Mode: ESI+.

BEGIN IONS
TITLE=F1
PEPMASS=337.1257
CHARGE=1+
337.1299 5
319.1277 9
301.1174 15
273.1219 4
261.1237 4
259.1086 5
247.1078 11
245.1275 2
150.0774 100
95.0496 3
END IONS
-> Fragments with one fitting formula: 150.0774 C6H8N5+. Candidate ion formulas, none certain: C13H17N6O5+ 0.12. Retention 4.7 min.

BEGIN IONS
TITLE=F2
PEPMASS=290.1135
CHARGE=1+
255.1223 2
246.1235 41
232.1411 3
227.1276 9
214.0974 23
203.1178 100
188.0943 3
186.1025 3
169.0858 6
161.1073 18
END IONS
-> Losses from the precursor: CO2 to 246.1235. Candidate ion formulas, none certain: C14H16N3O4+ 0.76. The first would be C14H15N3O4 as [M+H]+. Under C14H16N3O4+: main product ions: 246.1235 C13H16N3O2+, 214.0974 C12H12N3O+, 203.1178 C12H15N2O+, 169.0858 C9H13O3+, 161.1073 C10H13N2+. Retention 4.5 min.

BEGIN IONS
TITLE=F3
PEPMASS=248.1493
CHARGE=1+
199.0962 99 C10H15O4+ (loss of CH7NO)
181.0856 8 C10H13O3+ (loss of CH9NO2)
171.1013 8 C9H15O3+ (loss of C2H7NO2)
153.0908 16 C9H13O2+ (loss of C2H9NO3)
141.0544 100
125.0961 13 C8H13O+
109.0650 31 C7H9O+
107.0857 7 C8H11+
97.0651 45 C6H9O+
83.0860 40 C6H11+
END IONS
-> Likely formula C11H18O5 ([M+NH4]+, ion C11H22NO5+). Estimated probability 0.99. Retention 4.7 min.

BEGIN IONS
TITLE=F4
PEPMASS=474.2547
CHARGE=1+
235.1173 2
161.0808 11 C7H13O4+ from *CCOCCOCC(=O)OC
147.1015 3
147.0651 5 C6H11O4+
133.0859 4
117.0548 100 C5H9O3+ from *CCOCC(=O)OC
103.0757 7 C5H11O2+
103.0394 51 C4H7O3+
89.0602 5 C4H9O2+
87.0446 5 C4H7O2+
END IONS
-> [M+NH4]+ of C19H36O12, probably COC(=O)COCCOCCOCCOCCOCCOCCOCCOCC(=O)O. Likely class: Carboxylic acids and derivatives. Estimated probability 0.72. Retention 4.7 min.
Chance of each structure for C19H36O12 [M+NH4]+: COC(=O)COCCOCCOCCOCCOCCOCCOCCOCC(=O)O, p=0.72; not listed, p=0.28

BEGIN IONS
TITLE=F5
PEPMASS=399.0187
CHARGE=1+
399.0188 53 C15H16BrN2O6+ (precursor)
381.0082 100 C15H14BrN2O5+ (loss of H2O)
353.0132 75 C14H14BrN2O4+ (loss of CH2O2)
335.0026 14 C14H12BrN2O3+ (loss of CH2O2 + H2O)
325.0183 37 C13H14BrN2O3+ (loss of C2H2O3)
320.9870 29 C13H10BrN2O3+ (loss of C2H6O3)
309.0233 49 C13H14BrN2O2+ (loss of C2H2O4)
307.0077 32 C13H12BrN2O2+ (loss of C2H4O4)
281.0283 27 C12H14BrN2O+
279.0127 20 C12H12BrN2O+
END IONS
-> Likely formula C15H15BrN2O6 ([M+H]+, ion C15H16BrN2O6+). Estimated probability 0.79. Retention 4.6 min.

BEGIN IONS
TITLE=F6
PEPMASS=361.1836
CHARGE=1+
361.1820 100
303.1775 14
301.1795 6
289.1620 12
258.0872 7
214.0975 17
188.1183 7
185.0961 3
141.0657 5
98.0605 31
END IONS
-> Best ion formula, uncertain: C15H30NaO8+. This ion alone may not settle the call. Retention 4.7 min.

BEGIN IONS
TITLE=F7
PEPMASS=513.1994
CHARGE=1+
257.1026 100 C13H13N4O2+
214.0970 12 C12H12N3O+
186.1022 14 C11H12N3+
END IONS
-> [2M+H]+ of C13H12N4O2, probably Lumiflavin, Cc1cc2nc3c(O)nc(=O)nc-3n(C)c2cc1C. Likely class: Pteridines and derivatives. This ion alone may not settle the call. Estimated probability 0.74. Retention 4.5 min.

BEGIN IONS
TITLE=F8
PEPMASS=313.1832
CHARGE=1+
313.1826 80 C17H29O3S+ (precursor)
295.1730 32 C17H27O2S+ (loss of H2O)
295.1179 41
277.1071 63
259.0963 100
241.0856 39
231.1014 76
213.0909 39
141.0368 30 C7H9OS+
137.0597 77 C8H9O2+
END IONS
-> Best ion formula, uncertain: C17H29O3S+. This scan alone may not settle the call. Estimated probability 0.83. Retention 4.6 min.

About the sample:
Organism listed for the study: Bacillariophyta
Instrument: Q Exactive
Preparation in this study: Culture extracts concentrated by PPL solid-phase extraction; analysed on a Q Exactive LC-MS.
Sample metadata: extract: PPL solid-phase extraction
Title: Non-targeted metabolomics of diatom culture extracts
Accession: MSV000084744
